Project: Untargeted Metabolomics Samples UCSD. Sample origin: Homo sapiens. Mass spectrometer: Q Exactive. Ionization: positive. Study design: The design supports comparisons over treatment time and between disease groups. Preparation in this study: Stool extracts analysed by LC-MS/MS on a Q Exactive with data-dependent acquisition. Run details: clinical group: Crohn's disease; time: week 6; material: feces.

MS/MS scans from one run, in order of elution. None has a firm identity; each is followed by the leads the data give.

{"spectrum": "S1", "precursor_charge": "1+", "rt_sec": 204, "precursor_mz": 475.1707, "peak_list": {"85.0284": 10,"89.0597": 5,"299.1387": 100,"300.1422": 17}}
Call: Precursor loses C6H8O6 to 299.1387. Ranked ion formulas (unconfirmed): C23H27N2O9+ (90% of fragment height). The first would be C23H26N2O9 as [M+H]+. Under C23H27N2O9+: main product ions: 299.1387 C17H19N2O3+, 89.0597 C4H9O2+, 85.0284 C4H5O2+. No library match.

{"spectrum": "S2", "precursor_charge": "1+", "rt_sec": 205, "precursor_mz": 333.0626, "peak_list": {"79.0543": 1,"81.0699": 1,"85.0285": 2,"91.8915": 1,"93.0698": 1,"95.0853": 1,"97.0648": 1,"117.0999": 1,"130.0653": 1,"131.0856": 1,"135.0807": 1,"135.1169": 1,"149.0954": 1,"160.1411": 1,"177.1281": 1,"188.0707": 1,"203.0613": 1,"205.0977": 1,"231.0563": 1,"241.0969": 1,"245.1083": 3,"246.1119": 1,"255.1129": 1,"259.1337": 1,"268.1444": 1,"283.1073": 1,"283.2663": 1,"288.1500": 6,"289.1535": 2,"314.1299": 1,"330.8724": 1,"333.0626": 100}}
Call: Composition C12H14N4NaO4S+; not identified further. This ion alone may not settle the call.

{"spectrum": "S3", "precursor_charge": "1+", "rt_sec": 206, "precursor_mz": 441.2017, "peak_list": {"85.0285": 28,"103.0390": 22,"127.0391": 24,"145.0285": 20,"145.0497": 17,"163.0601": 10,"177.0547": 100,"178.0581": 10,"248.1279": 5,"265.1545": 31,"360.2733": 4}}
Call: Likely Diferuloyl putrescine, COc1cc(C=CC(=O)NCCCCNC(=O)C=Cc2ccc(O)c(OC)c2)ccc1O (C24H28N2O6, [M+H]+). Class: Cinnamic acids and derivatives.
Candidates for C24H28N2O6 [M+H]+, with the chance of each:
Diferuloyl putrescine, COc1cc(C=CC(=O)NCCCCNC(=O)C=Cc2ccc(O)c(OC)c2)ccc1O: 0.79
not listed: 0.21
Assigned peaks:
m/z 265.1545 C14H21N2O3+ from *NCCCCNC(=O)C=Cc1ccc(O)c(OC)c1
m/z 248.1279 C14H18NO3+ from *CCCCNC(=O)C=Cc1ccc(O)c(OC)c1
m/z 177.0547 C10H9O3+ feruloyl acylium
m/z 163.0601 C6H11O5+
m/z 145.0497 C6H9O4+
m/z 145.0285 C9H5O2+
m/z 127.0391 C6H7O3+
m/z 103.0390 C4H7O3+
m/z 85.0285 C4H5O2+
